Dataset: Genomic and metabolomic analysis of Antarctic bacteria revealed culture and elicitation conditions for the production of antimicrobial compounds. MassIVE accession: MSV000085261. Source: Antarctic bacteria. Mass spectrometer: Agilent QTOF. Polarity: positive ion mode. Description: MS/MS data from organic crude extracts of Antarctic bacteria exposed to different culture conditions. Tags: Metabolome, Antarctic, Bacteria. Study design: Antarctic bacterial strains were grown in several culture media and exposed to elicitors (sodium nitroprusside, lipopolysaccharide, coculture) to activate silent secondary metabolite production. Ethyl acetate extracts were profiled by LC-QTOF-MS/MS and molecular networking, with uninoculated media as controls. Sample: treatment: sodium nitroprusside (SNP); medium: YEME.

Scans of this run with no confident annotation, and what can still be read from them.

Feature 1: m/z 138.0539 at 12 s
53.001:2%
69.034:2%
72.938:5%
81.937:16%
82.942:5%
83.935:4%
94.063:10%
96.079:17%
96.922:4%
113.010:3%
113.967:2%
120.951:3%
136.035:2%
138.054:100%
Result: Best ion formula, uncertain: C7H8NO2+.

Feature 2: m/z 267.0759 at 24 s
102.051:1%
176.048:1%
177.054:1%
203.077:19% C9H12N2NaO2+ loss of CH4OS
204.080:2%
205.084:1%
206.042:1%
226.100:1%
249.046:1%
249.074:1%
267.076:100% C10H16N2NaO3S+ (precursor)
Result: Best ion formula, uncertain: C10H16N2NaO3S+. A better scan would help confirm this. Estimated probability 0.69.
Possible structures for C10H16N2O3S [M+Na]+ (probability): Cyclo(L-Pro-OMet), C[S+]([O-])CCC1NC(=O)C2CCCN2C1=O: 26% | none of these: 74%

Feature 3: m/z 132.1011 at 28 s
58.065:100% C3H8N+ loss of C3H6O2
58.995:7%
59.073:56%
60.080:35% C3H10N+ loss of C3H4O2
60.984:5%
61.011:5%
73.010:5%
73.028:24% C3H5O2+ loss of C3H9N
77.038:12%
80.024:7%
104.997:5%
107.050:16%
116.068:3%
132.101:86% C6H14NO2+ (precursor)
Result: Likely formula C6H13NO2 ([M+H]+, ion C6H14NO2+). Estimated probability 0.89.
Possible structures for C6H13NO2 [M+H]+ (probability): Beta-alanine betaine, C[N+](C)(C)CCC(=O)[O-]: 55% | none of these: 45%

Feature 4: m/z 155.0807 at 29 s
70.065:100% C4H8N+ loss of C3H3NO2
71.066:7%
80.049:3%
82.065:25% C5H8N+ loss of C2H3NO2
85.038:6%
99.091:10% C5H11N2+ loss of C2O2
127.085:12% C6H11N2O+ loss of CO
128.088:4%
155.080:34% C7H11N2O2+ (precursor)
Result: [M+H]+ of C7H10N2O2; probably Cyclo-prolylglycine, O=C1NCC(=O)N2CCCC12 or a near isomer. Estimated probability 0.88.
Possible structures for C7H10N2O2 [M+H]+ (probability): Cyclo-prolylglycine, O=C1NCC(=O)N2CCCC12: 88% | none of these: 12%

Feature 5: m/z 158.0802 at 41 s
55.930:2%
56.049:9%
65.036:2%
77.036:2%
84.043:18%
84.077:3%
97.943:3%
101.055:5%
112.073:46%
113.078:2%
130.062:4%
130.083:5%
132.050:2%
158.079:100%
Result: The ion is C7H12NO3+. A better scan would help confirm this.

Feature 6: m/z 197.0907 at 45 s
56.047:9%
68.049:7% C4H6N+ loss of C5H7NO3
84.045:6% C4H6NO+ loss of C5H7NO2
85.042:5%
86.061:17% C4H8NO+ loss of C5H5NO2
86.092:10%
102.051:4%
109.102:5%
123.052:7%
141.065:52% C6H9N2O2+ loss of C3H4O
142.067:6%
143.061:6% C9H7N2+ loss of 3 H2O
169.093:4%
197.091:100% C9H13N2O3+ (precursor)
Result: Best ion formula, uncertain: C9H13N2O3+. Estimated probability 0.59.

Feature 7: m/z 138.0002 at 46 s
56.978:100% C2HS+ loss of C4H3NO
57.068:11%
67.055:8%
68.050:13%
78.032:13% C5H4N+ loss of COS
82.996:9% C4H3S+ loss of C2HNO
84.972:9%
86.063:12%
86.094:6%
94.067:19%
108.069:6%
109.074:8%
110.004:17%
137.998:13%
Result: Likely formula C6H3NOS ([M+H]+, ion C6H4NOS+). Estimated probability 0.81.
Possible structures for C6H3NOS [M+H]+ (probability): 7-oxa-5-thia-2-azabicyclo[4.3.0]nona-1(6),2,3,8-tetraene, C1=CSc2occc2N=1: 14% | 5-formylthiophene-2-carbonitrile, N#Cc1ccc(C=O)s1: 11% | none of these: 75%

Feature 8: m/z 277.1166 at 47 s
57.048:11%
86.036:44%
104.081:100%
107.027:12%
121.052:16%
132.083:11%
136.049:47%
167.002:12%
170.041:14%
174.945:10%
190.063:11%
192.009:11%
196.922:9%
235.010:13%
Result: Likely formula C14H16N2O4 ([M+H]+, ion C14H17N2O4+). A better scan would help confirm this. Estimated probability 0.77.
Possible structures for C14H16N2O4 [M+H]+ (probability): cyclo(3-Hydroxy-Pro-Tyr), O=C1NC(Cc2ccc(O)cc2)C(=O)N2CC(O)CC12: 27% | none of these: 73%

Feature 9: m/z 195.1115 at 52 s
70.065:14% C4H8N+ loss of C6H7NO2
71.065:5%
83.047:2%
84.043:7% C4H6NO+ loss of C6H9NO
86.095:12% C5H12N+ loss of C5H3NO2
98.059:6% C5H8NO+ loss of C5H7NO
129.064:3% C5H9N2O2+ loss of C5H6
132.039:2%
141.059:2%
151.120:3%
169.129:3%
170.074:2%
181.053:3%
195.111:100% C10H15N2O2+ (precursor)
Result: Likely formula C10H14N2O2 ([M+H]+, ion C10H15N2O2+). A better scan would help confirm this. Estimated probability 0.79.
Possible structures for C10H14N2O2 [M+H]+ (probability): O=C1C2CCCN2C(=O)C2CCCN12: 28% | none of these: 72%

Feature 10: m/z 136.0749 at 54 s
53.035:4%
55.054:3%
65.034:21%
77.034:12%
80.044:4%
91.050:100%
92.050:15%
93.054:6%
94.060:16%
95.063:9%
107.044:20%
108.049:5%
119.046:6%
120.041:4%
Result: The ion is C8H10NO+. Much of the strong signal is not assigned to this ion.

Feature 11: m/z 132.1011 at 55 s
51.023:9% C4H3+ loss of C2H11NO2
58.065:100% C3H8N+ loss of C3H6O2
59.072:42%
60.081:37% C3H10N+ loss of C3H4O2
61.086:9%
73.028:42% C3H5O2+ loss of C3H9N
77.038:13%
78.031:16%
79.045:9%
80.048:9% C5H6N+ loss of CH8O2
91.053:26%
106.064:8%
107.049:13%
132.101:79% C6H14NO2+ (precursor)
Result: The ion is C6H14NO2+. A better scan would help confirm this. Estimated probability 0.97.
Possible structures (probability): (2-hydroxy-3-oxopropyl)-trimethylazanium, C[N+](C)(C)CC(O)C=O as [M]+: 16% | Beta-alanine betaine, C[N+](C)(C)CCC(=O)[O-] as [M+H]+: 7% | none of these: 77%

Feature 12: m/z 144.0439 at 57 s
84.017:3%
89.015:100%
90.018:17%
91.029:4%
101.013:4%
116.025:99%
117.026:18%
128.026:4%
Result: Best ion formula, uncertain: C9H6NO+. A better scan would help confirm this. Much of the strong signal is not assigned to this ion.

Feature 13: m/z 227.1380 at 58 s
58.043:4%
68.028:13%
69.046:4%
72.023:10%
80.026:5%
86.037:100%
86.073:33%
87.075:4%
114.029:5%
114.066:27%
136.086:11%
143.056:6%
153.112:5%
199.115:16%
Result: Tentatively cyclo(L-Leu-L-4-Hyp), CC(C)CC1NC(=O)C2CC(O)CN2C1=O or a related isomer (C11H18N2O3, [M+H]+). A better scan would help confirm this. Estimated probability 0.58.
Possible structures for C11H18N2O3 [M+H]+ (probability): cyclo(L-Leu-L-4-Hyp), CC(C)CC1NC(=O)C2CC(O)CN2C1=O: 21% | CC(C)CC1NC(=O)C2C(O)CCN2C1=O: 5% | CCC(C)C1NC(=O)C2CC(O)CN2C1=O: 4% | CCC(C)C1NC(=O)C2C(O)CCN2C1=O: 4% | none of these: 66%

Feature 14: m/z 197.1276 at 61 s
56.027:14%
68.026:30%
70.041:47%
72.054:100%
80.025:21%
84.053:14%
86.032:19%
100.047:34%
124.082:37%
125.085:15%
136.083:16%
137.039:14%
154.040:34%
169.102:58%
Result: The ion is C10H17N2O2+. A better scan would help confirm this. Much of the strong signal is not assigned to this ion.

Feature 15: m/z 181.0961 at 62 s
55.036:6%
70.044:53%
72.059:13%
82.042:5%
84.023:30%
91.035:7%
98.038:9%
122.060:5% C7H8NO+ loss of C2H5NO
125.047:100%
126.048:8%
135.066:11%
136.048:7%
138.070:7%
153.078:19%
Result: Best ion formula, uncertain: C9H13N2O2+. Estimated probability 0.57.

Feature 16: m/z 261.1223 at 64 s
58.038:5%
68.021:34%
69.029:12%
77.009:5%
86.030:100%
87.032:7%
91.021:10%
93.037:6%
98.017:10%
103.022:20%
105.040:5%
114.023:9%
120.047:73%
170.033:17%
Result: The ion is C14H17N2O3+. A better scan would help confirm this. Much of the strong signal is not assigned to this ion.

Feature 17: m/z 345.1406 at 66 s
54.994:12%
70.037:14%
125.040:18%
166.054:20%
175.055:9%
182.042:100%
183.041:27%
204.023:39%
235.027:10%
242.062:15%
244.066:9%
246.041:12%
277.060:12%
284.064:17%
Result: Best ion formula, uncertain: C18H21N2O5+. A better scan would help confirm this. Much of the strong signal is not assigned to this ion.

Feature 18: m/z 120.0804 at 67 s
51.022:7% C4H3+ loss of C4H7N
65.037:28% C5H5+ loss of C3H5N
67.051:8%
77.037:79% C6H5+ loss of C2H5N
80.051:6% C5H6N+ loss of C3H4
91.053:12% C7H7+ loss of CH3N
92.048:11% C6H6N+ loss of C2H4
93.028:7%
93.069:19% C7H9+ loss of HCN
94.028:12%
95.035:54%
103.053:100% C8H7+ loss of NH3
104.055:11%
120.078:36%
Result: The ion is C8H10N+. A better scan would help confirm this. Estimated probability 0.97.

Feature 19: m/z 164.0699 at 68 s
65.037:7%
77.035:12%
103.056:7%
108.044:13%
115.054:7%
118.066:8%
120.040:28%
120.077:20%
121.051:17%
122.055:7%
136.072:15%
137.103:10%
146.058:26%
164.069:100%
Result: The ion is C9H10NO2+.

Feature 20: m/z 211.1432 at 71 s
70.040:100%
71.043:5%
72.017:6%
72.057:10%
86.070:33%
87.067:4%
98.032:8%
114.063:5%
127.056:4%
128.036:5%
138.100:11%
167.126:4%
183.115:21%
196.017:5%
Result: Best ion formula, uncertain: C11H19N2O2+. Estimated probability 0.51.

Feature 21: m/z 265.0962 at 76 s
57.042:22%
167.023:45%
169.036:27%
206.046:100%
207.054:64% C13H7N2O+ loss of C3H6O
211.051:15% C12H7N2O2+ loss of C4H6
219.058:23%
223.049:66% C13H7N2O2+ loss of C3H6
224.057:14%
235.051:12%
247.049:72%
247.084:14% C16H11N2O+ loss of H2O
248.054:19%
249.064:26% C15H9N2O2+ loss of CH4
Result: [M+H]+ of C16H12N2O2; best candidate, uncertain: Perlolyrine, OCc1ccc(-c2nccc3c2[nH]c2ccccc23)o1. A better scan would help confirm this. Estimated probability 0.69.
Possible structures for C16H12N2O2 [M+H]+ (probability): Perlolyrine, OCc1ccc(-c2nccc3c2[nH]c2ccccc23)o1: 69% | none of these: 31%

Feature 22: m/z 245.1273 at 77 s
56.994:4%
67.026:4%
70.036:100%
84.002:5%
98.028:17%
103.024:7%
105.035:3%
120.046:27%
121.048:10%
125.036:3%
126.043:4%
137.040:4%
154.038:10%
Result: Best ion formula, uncertain: C14H17N2O2+. A better scan would help confirm this. Much of the strong signal is not assigned to this ion.

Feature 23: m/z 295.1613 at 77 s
55.026:27%
85.019:11%
94.036:10%
104.019:11%
125.034:14% C5H5N2O2+ loss of C8H19NaO2
154.048:14%
164.036:9%
170.019:14%
182.042:100% C6H9NNaO4+ loss of C7H15N
183.043:23%
184.053:14%
196.061:15%
240.079:6%
278.052:6%
Result: Likely formula C13H24N2O4 ([M+Na]+, ion C13H24N2NaO4+). A better scan would help confirm this. Estimated probability 0.86.
Possible structures for C13H24N2O4 [M+Na]+ (probability): N-octanoylglutamine, CCCCCCCC(=O)NC(CCC(N)=O)C(=O)O: 17% | none of these: 83%

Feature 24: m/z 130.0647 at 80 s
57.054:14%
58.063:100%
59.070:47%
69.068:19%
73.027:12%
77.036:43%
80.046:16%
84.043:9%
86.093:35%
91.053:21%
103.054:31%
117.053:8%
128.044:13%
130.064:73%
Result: The ion is C9H8N+. A better scan would help confirm this. Much of the strong signal is not assigned to this ion.

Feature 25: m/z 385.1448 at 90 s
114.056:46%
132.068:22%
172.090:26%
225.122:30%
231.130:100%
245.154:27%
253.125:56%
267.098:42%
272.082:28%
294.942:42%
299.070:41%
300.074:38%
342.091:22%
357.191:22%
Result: The ion is C16H26NaO9+. A better scan would help confirm this.

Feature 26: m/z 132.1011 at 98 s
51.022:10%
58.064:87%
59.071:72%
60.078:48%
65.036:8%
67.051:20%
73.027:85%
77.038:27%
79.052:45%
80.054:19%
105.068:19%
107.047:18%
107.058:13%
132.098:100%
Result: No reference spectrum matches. Formula candidates: C6H14NO2+ (34% of fragment height). Losses from the precursor: C3H9N to 73.027. Low-mass fragments fit 73.027 C3H5O2+, 58.064 C3H8N+.

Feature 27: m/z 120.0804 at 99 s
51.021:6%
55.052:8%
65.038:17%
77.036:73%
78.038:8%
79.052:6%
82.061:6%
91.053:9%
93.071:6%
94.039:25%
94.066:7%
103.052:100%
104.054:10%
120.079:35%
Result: The ion is C8H10N+.

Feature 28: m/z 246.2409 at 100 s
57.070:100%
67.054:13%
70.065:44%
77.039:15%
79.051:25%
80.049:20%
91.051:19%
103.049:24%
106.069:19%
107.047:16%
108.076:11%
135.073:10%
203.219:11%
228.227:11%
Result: Best ion formula, uncertain: C14H32NO2+.

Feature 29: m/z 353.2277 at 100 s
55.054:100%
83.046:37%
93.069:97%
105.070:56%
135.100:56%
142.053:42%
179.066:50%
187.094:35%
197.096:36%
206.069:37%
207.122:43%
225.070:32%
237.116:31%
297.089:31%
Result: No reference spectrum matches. No formula scored well. Low-mass fragments fit 135.100 C6H15O3+, 105.070 C8H9+, 55.054 C4H7+.
